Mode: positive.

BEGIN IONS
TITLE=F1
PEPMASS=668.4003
93.0704 80 C7H9+
95.0861 265 C7H11+
105.0704 126 C8H9+
107.0860 140 C8H11+
109.1016 116 C8H13+
119.0858 161 C9H11+
121.1014 99 C9H13+
131.0857 77 C10H11+
133.1013 121 C10H13+
135.0806 700 C9H11O+
145.1013 188 C11H13+
159.1169 98 C12H15+
161.0963 236 C11H13O+
161.1324 83 C12H17+
173.1325 108 C13H17+
187.1481 87 C14H19+
201.1274 95 C14H17O+
203.1432 999 C14H19O+
217.1588 144 C15H21O+
219.1381 241 C14H19O2+
389.2840 83
407.2946 268
425.3055 496 C28H41O3+
435.2900 80
443.3159 737 C28H43O4+
453.3003 162
471.3106 420 C29H43O5+
633.3636 315 C35H53O10+ loss of H2O + NH3
END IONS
Tentative composition C35H58NO11+. Energy setting: 27.5.

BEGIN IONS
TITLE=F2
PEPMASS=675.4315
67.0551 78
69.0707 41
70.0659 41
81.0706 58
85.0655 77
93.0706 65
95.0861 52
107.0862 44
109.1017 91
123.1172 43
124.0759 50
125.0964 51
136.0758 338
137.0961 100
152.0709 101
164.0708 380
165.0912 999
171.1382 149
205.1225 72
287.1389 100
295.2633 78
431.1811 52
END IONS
Small ions: 171.1382 C10H19O2+, 152.0709 C8H10NO2+, 137.0961 C9H13O+, 136.0758 C8H10NO+, 125.0964 C8H13O+, 109.1017 C8H13+, 95.0861 C7H11+, 93.0706 C7H9+, 85.0655 C5H9O+. Commonly read as 136.0758 (tyrosine immonium), though other structures fit. Energy setting: 27.5.

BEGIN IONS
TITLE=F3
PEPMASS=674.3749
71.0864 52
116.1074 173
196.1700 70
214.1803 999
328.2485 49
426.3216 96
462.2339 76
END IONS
Formula candidates: C33H56NO13+, score 0.70. Under C33H56NO13+: assigned ions: 462.2339 C21H36NO10+, 426.3216 C24H44NO5+, 328.2485 C18H34NO4+, 214.1803 C12H24NO2+, 196.1700 C12H22NO+, 71.0864 C5H11+. Energy setting: 27.5.

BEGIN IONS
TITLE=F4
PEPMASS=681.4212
69.0343 784 C4H5O+
69.0708 559 C5H9+
81.0342 584 C5H5O+
81.0707 386 C6H9+
83.0862 218 C6H11+
85.0291 450 C4H5O2+
93.0706 259 C7H9+
95.0861 594 C7H11+
99.0447 246 C5H7O2+
105.0704 293 C8H9+
107.0860 330 C8H11+
109.0289 415 C6H5O2+
109.1016 322 C8H13+
119.0860 202 C9H11+
121.1016 283 C9H13+
125.1327 197 C9H17+
127.0393 999 C6H7O3+
135.1170 199 C10H15+
147.1168 205 C11H15+
159.1169 233 C12H15+
161.1326 381 C12H17+
213.0394 241 C9H9O6+
231.0502 764 C9H11O7+
271.2062 347 C19H27O+
283.2424 233 C21H31+
289.2164 230 C19H29O2+
397.3464 380 C28H45O+
415.3568 234 C28H47O2+
END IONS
Tentative composition C37H61O11+. Energy setting: 27.5.

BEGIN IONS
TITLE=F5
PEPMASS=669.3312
55.0552 180 C4H7+
57.0708 249 C4H9+
83.0499 809 C5H7O+
91.0549 58 C7H7+
98.9846 77 H4O4P+
128.0624 47
129.0702 111 C10H9+
147.0804 86 C10H11O+
147.1169 188 C11H15+
151.0160 47 C4H8O4P+
175.0155 115 C6H8O4P+
181.0262 999 C5H10O5P+
189.0314 396 C7H10O4P+
227.0471 180 C10H12O4P+
241.0636 46 C11H14O4P+
245.0937 66 C11H18O4P+
283.1088 70
313.1200 290 C15H22O5P+
369.1827 422 C19H30O5P+
557.2055 183
613.2693 783 C30H47O9P2+ loss of C4H8
669.3317 915 C34H55O9P2+ (precursor)
END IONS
C34H55O9P2+; most likely C34H54O9P2 as [M+H]+. No structure assigned. Energy setting: 27.5.
Possible structures for C34H54O9P2 [M+H]+ (probability): COP(=O)(OCC1(CO)COP(=O)(Oc2ccc(C(C)(C)C)cc2C(C)(C)C)OC1)Oc1ccc(C(C)(C)C)cc1C(C)(C)C (in silico): 0.19 | none of these: 0.81

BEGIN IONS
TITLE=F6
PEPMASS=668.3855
55.0550 130 C4H7+
61.0294 160 C2H5O2+
67.0551 507 C5H7+
69.0706 128 C5H9+
69.9475 132
79.0552 133 C6H7+
81.0706 546 C6H9+
85.0292 263 C4H5O2+
91.0395 208 C3H7O3+
91.0548 197 C7H7+
93.0705 174 C7H9+
95.0862 570 C7H11+
97.0289 157 C5H5O2+
109.1016 221 C8H13+
119.0859 131 C9H11+
121.1016 151 C9H13+
123.1171 109 C9H15+
127.0390 107 C6H7O3+
133.1015 182 C10H13+
135.1169 174 C10H15+
137.1326 153 C10H17+
145.0491 123 C6H9O4+
147.1169 142 C11H15+
151.1485 131 C11H19+
163.0609 163 C6H11O5+
217.1953 769 C16H25+
235.2058 999 C16H27O+
309.2427 252 C19H33O3+
END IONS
Tentative composition C31H58NO14+. Energy setting: 27.5.

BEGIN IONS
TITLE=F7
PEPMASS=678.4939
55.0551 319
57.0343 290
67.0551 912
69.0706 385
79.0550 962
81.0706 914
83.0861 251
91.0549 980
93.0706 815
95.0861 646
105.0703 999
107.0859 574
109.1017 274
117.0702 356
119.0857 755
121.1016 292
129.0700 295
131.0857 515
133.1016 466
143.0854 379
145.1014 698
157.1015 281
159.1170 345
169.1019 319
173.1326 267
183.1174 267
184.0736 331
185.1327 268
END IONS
Small ions: 173.1326 C13H17+, 169.1019 C13H13+, 159.1170 C12H15+, 157.1015 C12H13+, 145.1014 C11H13+, 143.0854 C11H11+, 133.1016 C10H13+, 131.0857 C10H11+, 129.0700 C10H9+, 121.1016 C9H13+, 119.0857 C9H11+, 117.0702 C9H9+, 109.1017 C8H13+, 107.0859 C8H11+, 105.0703 C8H9+, 95.0861 C7H11+, 93.0706 C7H9+, 91.0549 C7H7+, 83.0861 C6H11+. Commonly read as 91.0549 (benzyl or tropylium), though other structures fit. Energy setting: 27.5.

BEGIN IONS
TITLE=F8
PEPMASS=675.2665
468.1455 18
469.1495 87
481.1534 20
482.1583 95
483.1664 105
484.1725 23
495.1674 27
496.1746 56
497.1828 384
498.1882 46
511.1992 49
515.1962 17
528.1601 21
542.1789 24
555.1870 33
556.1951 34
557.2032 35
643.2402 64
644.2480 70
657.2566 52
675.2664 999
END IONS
Mass differences fit H2O to 657.2566, CH4O to 643.2402. Formula candidates: C35H39N4O10+, score 0.39. Energy setting: 27.5.

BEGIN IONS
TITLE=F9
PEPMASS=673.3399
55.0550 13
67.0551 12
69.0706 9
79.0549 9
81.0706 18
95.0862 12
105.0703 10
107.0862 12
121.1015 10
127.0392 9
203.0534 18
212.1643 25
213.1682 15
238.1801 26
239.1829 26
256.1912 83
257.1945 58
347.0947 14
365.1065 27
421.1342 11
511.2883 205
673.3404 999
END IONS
Mass differences fit C6H10O5 to 511.2883. Small ions: 107.0862 C8H11+, 95.0862 C7H11+. Energy setting: 27.5.

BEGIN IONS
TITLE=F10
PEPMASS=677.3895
55.0551 374 C4H7+
67.0551 698 C5H7+
69.0343 315 C4H5O+
79.0550 710 C6H7+
81.0342 999 C5H5O+
81.0706 571 C6H9+
83.0499 314 C5H7O+
91.0548 487 C7H7+
93.0705 710 C7H9+
95.0862 370 C7H11+
97.0289 342 C5H5O2+
105.0703 349 C8H9+
107.0860 354 C8H11+
109.0288 318 C6H5O2+
111.0445 308 C6H7O2+
119.0859 291 C9H11+
121.1017 339 C9H13+
131.0859 269 C10H11+
133.1012 266 C10H13+
135.1170 323 C10H15+
145.1012 319 C11H13+
163.1118 292 C11H15O+
173.0449 297 C7H9O5+
191.1067 250 C12H15O2+
227.1277 480 C12H19O4+
307.2271 387 C19H31O3+
515.3376 493 C31H47O6+
677.3912 264 C37H57O11+ (precursor)
END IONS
Tentative composition C37H57O11+. Energy setting: 27.5.

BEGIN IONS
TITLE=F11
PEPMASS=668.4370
85.0291 138 C4H5O2+
93.0706 217 C7H9+
95.0861 261 C7H11+
105.0704 261 C8H9+
107.0861 344 C8H11+
109.1017 145 C8H13+
119.0859 461 C9H11+
121.1015 268 C9H13+
131.0858 244 C10H11+
133.1013 338 C10H13+
135.1170 215 C10H15+
145.1013 278 C11H13+
147.0441 217 C9H7O2+
147.1169 553 C11H15+
159.1172 247 C12H15+
173.1332 165 C13H17+
175.1483 148 C13H19+
177.1638 201 C13H21+
187.1484 500 C14H19+
189.1640 264 C14H21+
201.1640 999 C15H21+
203.1796 140 C15H23+
205.1589 857 C14H21O+
207.1748 144 C14H23O+
219.1745 149 C15H23O+
407.3312 542
425.3416 460 C29H45O2+
453.3371 419
END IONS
C36H62NO10+; most likely C36H58O10 as [M+NH4]+. No structure assigned. Energy setting: 27.5.
Possible structures for C36H58O10 [M+NH4]+ (probability): Pedunculoside, CC1CCC2(C(=O)OC3OC(CO)C(O)C(O)C3O)CCC3(C)C(=CCC4C5(C)CCC(O)C(C)(CO)C5CCC43C)C2C1(C)O: 0.12 | CC1(C)CCC2(C(=O)OC3OC(CO)C(O)C(O)C3O)CCC3(C)C(=CCC4C5(C)CC(O)C(O)C(C)(C)C5CCC43C)C2C1O: 0.07 | CC1(C)CCC2(C(=O)O)CCC3(C)C(=CCC4C5(C)CC(O)C(OC6OC(CO)C(O)C(O)C6O)C(C)(CO)C5CCC43C)C2C1: 0.06 | none of these: 0.75

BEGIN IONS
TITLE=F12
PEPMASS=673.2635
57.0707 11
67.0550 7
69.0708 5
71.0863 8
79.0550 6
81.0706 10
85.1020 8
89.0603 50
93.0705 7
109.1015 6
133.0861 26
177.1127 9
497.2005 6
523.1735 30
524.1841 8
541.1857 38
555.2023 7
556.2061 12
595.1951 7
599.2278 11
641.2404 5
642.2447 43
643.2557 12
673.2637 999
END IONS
Mass differences fit CH2O to 643.2557. Small ions: 133.0861 C6H13O3+, 109.1015 C8H13+, 93.0705 C7H9+, 89.0603 C4H9O2+, 81.0706 C6H9+. Commonly read as 133.0861 (polyethylene glycol unit), 89.0603 (polyethylene glycol unit), though other structures fit. Energy setting: 27.5.

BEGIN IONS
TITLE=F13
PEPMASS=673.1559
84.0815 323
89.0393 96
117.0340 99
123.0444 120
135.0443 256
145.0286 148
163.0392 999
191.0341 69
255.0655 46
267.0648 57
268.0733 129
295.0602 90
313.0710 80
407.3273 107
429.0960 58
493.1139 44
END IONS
Small ions: 123.0444 C7H7O2+, 89.0393 C7H5+. Energy setting: 27.5.

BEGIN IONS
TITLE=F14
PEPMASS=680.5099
55.0551 291 C4H7+
57.0343 151 C3H5O+
67.0551 999 C5H7+
69.0707 312 C5H9+
79.0549 682 C6H7+
81.0706 956 C6H9+
83.0862 175 C6H11+
91.0548 506 C7H7+
93.0705 840 C7H9+
95.0861 626 C7H11+
105.0704 383 C8H9+
107.0859 423 C8H11+
109.1016 288 C8H13+
117.0703 190 C9H9+
119.0859 337 C9H11+
121.1017 298 C9H13+
131.0860 176 C10H11+
133.1014 283 C10H13+
145.1015 186 C11H13+
147.1169 192 C11H15+
229.1432 146 C12H21O4+
269.1741 174
275.2003 323 C18H27O2+
335.2582 944 C21H35O3+
349.2379 158 C21H33O4+
529.3893 263
569.4196 259
609.4469 154
END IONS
Tentative composition C39H70NO8+. Energy setting: 27.5.

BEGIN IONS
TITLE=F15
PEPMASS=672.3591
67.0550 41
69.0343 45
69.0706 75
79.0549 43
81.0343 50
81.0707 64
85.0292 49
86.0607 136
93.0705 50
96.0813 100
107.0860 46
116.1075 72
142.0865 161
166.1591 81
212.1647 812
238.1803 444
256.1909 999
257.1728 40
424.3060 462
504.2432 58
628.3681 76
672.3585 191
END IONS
Formula candidates: C33H54NO13+, score 0.71. Under C33H54NO13+: main product ions: 424.3060 C24H42NO5+, 256.1909 C14H26NO3+, 238.1803 C14H24NO2+, 212.1647 C12H22NO2+, 166.1591 C11H20N+, 107.0860 C8H11+, 93.0705 C7H9+, 85.0292 C4H5O2+, 81.0707 C6H9+, 81.0343 C5H5O+, 79.0549 C6H7+, 69.0706 C5H9+, 69.0343 C4H5O+, 67.0550 C5H7+. Energy setting: 27.5.

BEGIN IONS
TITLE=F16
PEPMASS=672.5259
57.0708 280 C4H9+
69.0707 40 C5H9+
71.0864 317 C5H11+
73.0657 84 C4H9O+
85.1019 163 C6H13+
87.0444 92 C4H7O2+
89.0604 999 C4H9O2+
97.1015 67 C7H13+
117.0912 83 C6H13O2+
133.0861 524 C6H13O3+
177.1124 218 C8H17O4+
221.1388 47 C10H21O5+
285.2794 53 C18H37O2+
459.2847 40
END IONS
Tentatively CCCCCCCCCCCCCCOCCOCCOCCOCCOCCOCCOCCOCCOCCOCCO or a related isomer (C34H70O11, [M+NH4]+). Likely class: Organooxygen compounds. Energy setting: 27.5.
Possible structures for C34H70O11 [M+NH4]+ (probability): CCCCCCCCCCCCCCOCCOCCOCCOCCOCCOCCOCCOCCOCCOCCO: 0.59 | none of these: 0.41

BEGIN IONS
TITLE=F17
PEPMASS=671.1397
89.0391 123 C7H5+
117.0339 103 C8H5O+
123.0443 387 C7H7O2+
135.0444 291 C8H7O2+
137.0235 168 C7H5O3+
145.0287 161 C9H5O2+
147.0442 243 C9H7O2+
163.0392 999 C9H7O3+
205.0652 154 C15H9O+
221.0599 309 C15H9O2+
223.0757 218 C15H11O2+
237.0544 154 C15H9O3+
239.0696 138
249.0550 312 C16H9O3+
251.0705 254 C16H11O3+
254.1754 167
255.0656 98 C15H11O4+
265.0498 202 C16H9O4+
267.0655 240 C16H11O4+
268.0731 225 C16H12O4+•
269.0817 154 C16H13O4+
279.0651 148 C17H11O4+
293.0443 138 C17H9O5+
295.0603 461 C17H11O5+
311.0567 116 C17H11O6+
313.0710 321 C17H13O6+
369.0609 129 C19H13O8+
491.0979 320 C26H19O10+
END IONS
Tentative composition C35H27O14+. Energy setting: 27.5.

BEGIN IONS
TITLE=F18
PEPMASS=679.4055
55.0552 391 C4H7+
67.0551 734 C5H7+
69.0343 245 C4H5O+
79.0550 587 C6H7+
81.0343 999 C5H5O+
81.0706 660 C6H9+
83.0499 390 C5H7O+
83.0862 256 C6H11+
85.0291 184 C4H5O2+
91.0549 542 C7H7+
93.0705 706 C7H9+
95.0499 275 C6H7O+
95.0861 435 C7H11+
97.0290 232 C5H5O2+
105.0704 369 C8H9+
109.1015 193 C8H13+
111.0446 228 C6H7O2+
119.0860 317 C9H11+
121.1015 365 C9H13+
131.0856 206 C10H11+
133.1015 215 C10H13+
147.1172 203 C11H15+
193.1227 483 C12H17O2+
211.1329 659 C12H19O3+
285.1688 188
307.2272 520 C19H31O3+
517.3530 395 C31H49O6+
661.3909 210
END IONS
Tentative composition C37H59O11+. Energy setting: 27.5.

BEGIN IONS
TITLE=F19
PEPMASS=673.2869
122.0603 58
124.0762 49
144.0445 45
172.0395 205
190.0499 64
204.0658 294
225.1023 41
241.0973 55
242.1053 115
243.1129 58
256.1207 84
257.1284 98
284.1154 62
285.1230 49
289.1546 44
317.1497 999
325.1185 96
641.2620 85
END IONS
Small ions: 122.0603 C7H8NO+. Formula candidates: C36H41N4O9+, score 0.14. Energy setting: 27.5.

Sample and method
Organism listed for the study: Perilla frutescens
MS platform: Q Exactive
Data set: Reference metabolome of Perilla frutescens, several tissues, redundant spectra removed
